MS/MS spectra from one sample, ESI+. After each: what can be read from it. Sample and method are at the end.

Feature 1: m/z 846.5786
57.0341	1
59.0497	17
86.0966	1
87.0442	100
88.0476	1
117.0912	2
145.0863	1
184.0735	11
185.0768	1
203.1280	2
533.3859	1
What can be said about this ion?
Low-mass fragments fit 87.0442 C4H7O2+, 59.0497 C3H7O+. No formula scored well. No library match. Retention time: 5.5 min.

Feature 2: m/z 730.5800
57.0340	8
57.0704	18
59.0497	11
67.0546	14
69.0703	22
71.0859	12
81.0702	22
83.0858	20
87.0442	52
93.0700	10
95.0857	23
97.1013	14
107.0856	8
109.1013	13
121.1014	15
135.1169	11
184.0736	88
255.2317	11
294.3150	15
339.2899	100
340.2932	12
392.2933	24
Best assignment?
Low-mass fragments fit 95.0857 C7H11+, 87.0442 C4H7O2+, 83.0858 C6H11+, 81.0702 C6H9+, 69.0703 C5H9+. No formula scored well. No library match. Retention time: 5.5 min.

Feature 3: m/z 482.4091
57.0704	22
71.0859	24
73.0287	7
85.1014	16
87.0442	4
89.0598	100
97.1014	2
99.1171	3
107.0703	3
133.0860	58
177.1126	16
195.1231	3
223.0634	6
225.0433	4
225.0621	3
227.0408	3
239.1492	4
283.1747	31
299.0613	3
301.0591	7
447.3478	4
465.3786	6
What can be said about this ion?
Assigned ions: 283.1747 C12H27O7+, 71.0859 C5H11+, 57.0704 C4H9+. C25H56NO7+; most likely C25H52O7 as [M+NH4]+. No structure assigned. Likely class: Organooxygen compounds. Retention time: 5.5 min.
Chance of each structure for C25H52O7 [M+NH4]+: CCCCCCCCCCCCCOCCOCCOCCOCCOCCOCCO: 0.28; CCCCCCCCCCCC(C)OCCOCCOCCOCCOCCOCCO (in silico): 0.06; other: 0.66

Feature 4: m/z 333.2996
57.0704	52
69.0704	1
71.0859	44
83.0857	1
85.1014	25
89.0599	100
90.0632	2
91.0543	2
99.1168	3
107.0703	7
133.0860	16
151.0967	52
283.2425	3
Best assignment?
Main product ions: 151.0967 C6H15O4+, 85.1014 C6H13+, 71.0859 C5H11+, 57.0704 C4H9+. Tentatively 2-[2-(2-tridecoxyethoxy)ethoxy]ethanol, CCCCCCCCCCCCCOCCOCCOCCO or a related isomer (C19H40O4, [M+H]+). Likely class: Organooxygen compounds. Retention time: 5.6 min.
Chance of each structure for C19H40O4 [M+H]+: 2-[2-(2-tridecoxyethoxy)ethoxy]ethanol, CCCCCCCCCCCCCOCCOCCOCCO: 0.65; 2-[2-[2-(11-methyldodecoxy)ethoxy]ethoxy]ethanol, CC(C)CCCCCCCCCCOCCOCCOCCO: 0.04; other: 0.31

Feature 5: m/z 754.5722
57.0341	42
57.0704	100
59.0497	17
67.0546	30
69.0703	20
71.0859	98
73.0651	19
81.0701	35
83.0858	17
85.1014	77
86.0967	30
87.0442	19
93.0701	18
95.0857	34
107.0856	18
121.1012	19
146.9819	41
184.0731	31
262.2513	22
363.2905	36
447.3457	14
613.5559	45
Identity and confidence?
Precursor loses C2H8NO4P to 613.5559. Fragments: 85.1014 C6H13+, 71.0859 C5H11+, 57.0704 C4H9+. Tentative composition C43H81NO7P+. Likely class: Glycerophospholipids. Retention time: 5.6 min.

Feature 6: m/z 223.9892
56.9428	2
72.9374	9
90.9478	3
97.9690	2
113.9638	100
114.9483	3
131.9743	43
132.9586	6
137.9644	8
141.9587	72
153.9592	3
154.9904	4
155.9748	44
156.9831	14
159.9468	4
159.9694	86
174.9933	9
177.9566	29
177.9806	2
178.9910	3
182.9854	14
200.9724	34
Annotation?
Reads as inorganic or metal-containing ion. Retention time: 5.6 min.

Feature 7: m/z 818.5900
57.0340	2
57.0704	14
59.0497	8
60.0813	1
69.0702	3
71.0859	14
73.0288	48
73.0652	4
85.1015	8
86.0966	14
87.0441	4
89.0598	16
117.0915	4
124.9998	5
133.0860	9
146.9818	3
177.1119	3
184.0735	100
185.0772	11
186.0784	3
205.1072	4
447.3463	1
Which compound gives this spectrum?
Low-mass fragments fit 89.0598 C4H9O2+, 86.0966 C5H12N+, 73.0288 C3H5O2+, 71.0859 C5H11+, 57.0704 C4H9+. Possible markers: 89.0598 (polyethylene glycol unit). No formula scored well. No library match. Retention time: 5.6 min.

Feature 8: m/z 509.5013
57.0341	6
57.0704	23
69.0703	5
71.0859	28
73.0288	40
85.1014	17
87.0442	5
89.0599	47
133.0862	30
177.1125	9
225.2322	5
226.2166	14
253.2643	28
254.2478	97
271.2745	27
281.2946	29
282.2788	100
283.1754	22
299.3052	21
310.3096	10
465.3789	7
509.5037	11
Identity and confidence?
Fragment formulas: 282.2788 C18H36NO+, 254.2478 C16H32NO+, 73.0288 C3H5O2+. [M+H]+ of C32H64N2O2; probably N-[2-(tetradecanoylamino)ethyl]hexadecanamide, CCCCCCCCCCCCCCCC(=O)NCCNC(=O)CCCCCCCCCCCCC or a near isomer. Retention time: 5.6 min.
Chance of each structure for C32H64N2O2 [M+H]+: N-[2-(tetradecanoylamino)ethyl]hexadecanamide, CCCCCCCCCCCCCCCC(=O)NCCNC(=O)CCCCCCCCCCCCC: 0.77; other: 0.23

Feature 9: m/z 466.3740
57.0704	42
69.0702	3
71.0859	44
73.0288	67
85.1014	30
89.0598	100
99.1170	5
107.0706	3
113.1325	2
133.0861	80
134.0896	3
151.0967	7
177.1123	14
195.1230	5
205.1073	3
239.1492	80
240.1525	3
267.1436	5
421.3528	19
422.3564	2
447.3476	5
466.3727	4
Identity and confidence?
Precursor loses CH3NO to 421.3528. Assigned ions: 421.3528 C23H49O6+, 239.1492 C10H23O6+, 85.1014 C6H13+, 73.0288 C3H5O2+, 71.0859 C5H11+, 57.0704 C4H9+. C24H52NO7+; most likely C24H48O7 as [M+NH4]+. No structure assigned. Likely class: Carboxylic acids and derivatives. Retention time: 5.7 min.
Chance of each structure for C24H48O7 [M+NH4]+: CCCCCCCCCCCCCC(=O)OCCOCCOCCOCCOCCO: 0.07; CCCCCCCCCCCCCOCCOCCOCCOCCOCCOC=O (in silico): 0.07; CCCCCCCCCCCCOCCOCCOCCOCCOCCOC(C)=O: 0.04; other: 0.82

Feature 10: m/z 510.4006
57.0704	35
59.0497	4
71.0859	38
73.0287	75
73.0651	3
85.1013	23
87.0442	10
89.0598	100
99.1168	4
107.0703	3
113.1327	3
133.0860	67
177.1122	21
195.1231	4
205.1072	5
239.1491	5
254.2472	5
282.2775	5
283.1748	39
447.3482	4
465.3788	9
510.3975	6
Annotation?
Peaks explained: 283.1748 C12H27O7+, 133.0860 C6H13O3+, 89.0598 C4H9O2+, 73.0287 C3H5O2+. C26H56NO8+; most likely C26H52O8 as [M+NH4]+. No structure assigned. Retention time: 5.7 min.
Chance of each structure for C26H52O8 [M+NH4]+: CCCCCCCCCCCCCC(=O)OCCOCCOCCOCCOCCOCCO: 0.30; other: 0.70

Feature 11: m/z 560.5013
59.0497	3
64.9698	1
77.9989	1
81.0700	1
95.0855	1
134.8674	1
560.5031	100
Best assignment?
Likely the lipid Cer 34:1;O2 (C34H67NO3, [M+Na]+). Another ion of the same compound would help confirm this. Retention time: 5.7 min.

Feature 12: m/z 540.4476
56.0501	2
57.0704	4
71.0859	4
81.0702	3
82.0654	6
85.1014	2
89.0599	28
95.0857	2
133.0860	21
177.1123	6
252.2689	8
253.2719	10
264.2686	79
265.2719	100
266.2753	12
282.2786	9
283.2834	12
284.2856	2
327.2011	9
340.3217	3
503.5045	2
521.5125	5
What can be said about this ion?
Tentative composition C28H62NO8+. A better scan would help confirm this. Much of the strong signal is not assigned to this ion. Retention time: 5.7 min.

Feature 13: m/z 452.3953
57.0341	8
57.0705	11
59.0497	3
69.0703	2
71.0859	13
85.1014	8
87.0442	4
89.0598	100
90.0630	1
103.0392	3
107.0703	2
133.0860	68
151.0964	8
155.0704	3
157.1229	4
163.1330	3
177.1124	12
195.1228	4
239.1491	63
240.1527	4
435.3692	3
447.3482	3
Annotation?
Peaks explained: 239.1491 C10H23O6+, 71.0859 C5H11+. [M+NH4]+ of C24H50O6; probably CCCCCCCCCCCCCCOCCOCCOCCOCCOCCO or a near isomer. Likely class: Organooxygen compounds. Retention time: 5.7 min.
Chance of each structure for C24H50O6 [M+NH4]+: CCCCCCCCCCCCCCOCCOCCOCCOCCOCCO: 0.74; other: 0.26

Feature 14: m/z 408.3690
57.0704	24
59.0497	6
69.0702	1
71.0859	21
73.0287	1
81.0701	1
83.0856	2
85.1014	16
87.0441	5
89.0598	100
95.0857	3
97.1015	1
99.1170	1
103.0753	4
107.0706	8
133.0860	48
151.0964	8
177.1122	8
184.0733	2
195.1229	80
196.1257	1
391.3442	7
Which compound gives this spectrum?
Assigned ions: 195.1229 C8H19O5+, 57.0704 C4H9+. Tentatively 2-[2-[2-(2-tetradecoxyethoxy)ethoxy]ethoxy]ethanol, CCCCCCCCCCCCCCOCCOCCOCCOCCO or a related isomer (C22H46O5, [M+NH4]+). Likely class: Organooxygen compounds. Retention time: 5.7 min.
Chance of each structure for C22H46O5 [M+NH4]+: 2-[2-[2-(2-tetradecoxyethoxy)ethoxy]ethoxy]ethanol, CCCCCCCCCCCCCCOCCOCCOCCOCCO: 0.62; other: 0.38

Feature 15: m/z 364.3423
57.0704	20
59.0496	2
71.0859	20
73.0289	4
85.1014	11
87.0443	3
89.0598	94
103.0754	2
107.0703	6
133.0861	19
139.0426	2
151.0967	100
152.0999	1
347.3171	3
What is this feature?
Assigned ions: 151.0967 C6H15O4+, 71.0859 C5H11+. [M+NH4]+ of C20H42O4; probably 2-[2-(2-tetradecoxyethoxy)ethoxy]ethanol, CCCCCCCCCCCCCCOCCOCCOCCO or a near isomer. Likely class: Organooxygen compounds. Retention time: 5.7 min.
Chance of each structure for C20H42O4 [M+NH4]+: 2-[2-(2-tetradecoxyethoxy)ethoxy]ethanol, CCCCCCCCCCCCCCOCCOCCOCCO: 0.71; other: 0.29

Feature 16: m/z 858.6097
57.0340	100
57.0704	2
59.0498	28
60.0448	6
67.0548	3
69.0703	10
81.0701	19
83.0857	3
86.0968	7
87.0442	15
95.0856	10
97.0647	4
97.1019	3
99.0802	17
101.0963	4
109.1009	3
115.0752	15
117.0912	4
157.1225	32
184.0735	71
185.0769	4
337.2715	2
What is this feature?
Low-mass fragments fit 87.0442 C4H7O2+, 81.0701 C6H9+, 69.0703 C5H9+, 59.0498 C3H7O+, 57.0340 C3H5O+. No formula scored well. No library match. Retention time: 5.7 min.

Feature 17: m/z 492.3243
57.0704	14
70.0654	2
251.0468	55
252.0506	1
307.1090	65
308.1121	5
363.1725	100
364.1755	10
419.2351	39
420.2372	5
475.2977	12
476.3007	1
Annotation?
Precursor loses NH3 to 475.2977. Fragment formulas: 363.1725 C20H28O4P+, 307.1090 C16H20O4P+. Tentatively bis(2,4-ditert-butylphenyl) hydrogen phosphate, CC(C)(C)c1ccc(OP(=O)(O)Oc2ccc(C(C)(C)C)cc2C(C)(C)C)c(C(C)(C)C)c1 (C28H43O4P, [M+NH4]+). Likely class: Organic phosphoric acids and derivatives. Retention time: 5.7 min.
Chance of each structure for C28H43O4P [M+NH4]+: bis(2,4-ditert-butylphenyl) hydrogen phosphate, CC(C)(C)c1ccc(OP(=O)(O)Oc2ccc(C(C)(C)C)cc2C(C)(C)C)c(C(C)(C)C)c1: 0.64; bis(2,6-ditert-butylphenyl) hydrogen phosphate, CC(C)(C)c1cccc(C(C)(C)C)c1OP(=O)(O)Oc1c(C(C)(C)C)cccc1C(C)(C)C: 0.04; bis(3,5-ditert-butylphenyl) hydrogen phosphate, CC(C)(C)c1cc(OP(=O)(O)Oc2cc(C(C)(C)C)cc(C(C)(C)C)c2)cc(C(C)(C)C)c1: 0.03; other: 0.29

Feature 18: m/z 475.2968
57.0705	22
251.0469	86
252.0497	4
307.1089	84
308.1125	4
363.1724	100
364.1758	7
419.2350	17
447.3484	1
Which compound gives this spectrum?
Precursor loses C4H8 to 419.2350. Fragments: 363.1724 C20H28O4P+, 307.1089 C16H20O4P+, 251.0469 C12H12O4P+, 57.0705 C4H9+. C28H44O4P+; most likely C28H43O4P as [M+H]+. No structure assigned. Retention time: 5.7 min.
Chance of each structure for C28H43O4P [M+H]+: bis(2,4-ditert-butylphenyl) hydrogen phosphate, CC(C)(C)c1ccc(OP(=O)(O)Oc2ccc(C(C)(C)C)cc2C(C)(C)C)c(C(C)(C)C)c1: 0.30; bis(2,6-ditert-butylphenyl) hydrogen phosphate, CC(C)(C)c1cccc(C(C)(C)C)c1OP(=O)(O)Oc1c(C(C)(C)C)cccc1C(C)(C)C: 0.07; CC(C)(C)CC(C)(C)c1ccc(OP(=O)(O)Oc2ccc(C(C)(C)CC(C)(C)C)cc2)cc1: 0.04; bis(3,5-ditert-butylphenyl) hydrogen phosphate, CC(C)(C)c1cc(OP(=O)(O)Oc2cc(C(C)(C)C)cc(C(C)(C)C)c2)cc(C(C)(C)C)c1: 0.03; other: 0.56

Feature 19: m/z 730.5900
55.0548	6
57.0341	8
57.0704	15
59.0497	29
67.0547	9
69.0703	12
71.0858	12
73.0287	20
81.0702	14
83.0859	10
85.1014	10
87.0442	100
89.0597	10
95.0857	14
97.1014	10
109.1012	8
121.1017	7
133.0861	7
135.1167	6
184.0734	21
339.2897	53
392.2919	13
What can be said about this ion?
Low-mass fragments fit 87.0442 C4H7O2+, 81.0702 C6H9+, 73.0287 C3H5O2+, 59.0497 C3H7O+, 57.0704 C4H9+. Ranked ion formulas (unconfirmed): C45H81NO4P+ (score 0.15, explains 100%). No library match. Retention time: 5.8 min.

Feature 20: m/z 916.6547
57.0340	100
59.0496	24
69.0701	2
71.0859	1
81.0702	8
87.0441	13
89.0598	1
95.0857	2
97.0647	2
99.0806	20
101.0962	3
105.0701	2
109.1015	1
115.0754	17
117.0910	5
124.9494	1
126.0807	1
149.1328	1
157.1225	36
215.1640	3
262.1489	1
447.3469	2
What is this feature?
Tentatively CCCCCCCCC=CCCCCCCCC(=O)OCCOCCOCCOCCOCCOCCOCCOCCOCCOCCOCCOCCOCCOCCO or a related isomer (C46H90O16, [M+NH4]+). A better scan would help confirm this. Retention time: 5.8 min.
Chance of each structure for C46H90O16 [M+NH4]+: CCCCCCCCC=CCCCCCCCC(=O)OCCOCCOCCOCCOCCOCCOCCOCCOCCOCCOCCOCCOCCOCCO: 0.68; other: 0.32

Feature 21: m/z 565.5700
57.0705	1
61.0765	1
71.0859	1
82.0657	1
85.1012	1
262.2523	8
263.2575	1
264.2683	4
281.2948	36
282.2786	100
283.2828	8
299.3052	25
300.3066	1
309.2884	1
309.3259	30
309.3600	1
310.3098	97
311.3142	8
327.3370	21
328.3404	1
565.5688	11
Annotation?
Fragments: 310.3098 C20H40NO+, 282.2786 C18H36NO+. [M+H]+ of C36H72N2O2; probably N-[2-(hexadecanoylamino)ethyl]octadecanamide, CCCCCCCCCCCCCCCCCC(=O)NCCNC(=O)CCCCCCCCCCCCCCC or a near isomer. Likely class: Fatty Acyls. Retention time: 5.8 min.
Chance of each structure for C36H72N2O2 [M+H]+: N-[2-(hexadecanoylamino)ethyl]octadecanamide, CCCCCCCCCCCCCCCCCC(=O)NCCNC(=O)CCCCCCCCCCCCCCC: 0.73; other: 0.27

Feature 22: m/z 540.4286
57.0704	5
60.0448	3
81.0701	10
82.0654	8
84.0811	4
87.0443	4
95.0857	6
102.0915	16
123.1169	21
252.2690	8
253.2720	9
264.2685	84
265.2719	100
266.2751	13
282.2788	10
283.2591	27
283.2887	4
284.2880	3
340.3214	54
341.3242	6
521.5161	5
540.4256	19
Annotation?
C31H58NO6+; most likely C31H57NO6 as [M+H]+. No structure assigned. A better scan would help confirm this. Retention time: 5.8 min.
Chance of each structure for C31H57NO6 [M+H]+: CCCCCCCCCCCCCCCC(=O)OCCN1C(C)(C)CC(OC(=O)CCC(=O)O)CC1(C)C (in silico): 0.18; other: 0.82

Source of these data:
Acquired on: Q Exactive
Sample metadata: method: C18 positive ESI, Q Exactive; run type: blank
Dataset: Amerindians UrbanizationGradient
Accession: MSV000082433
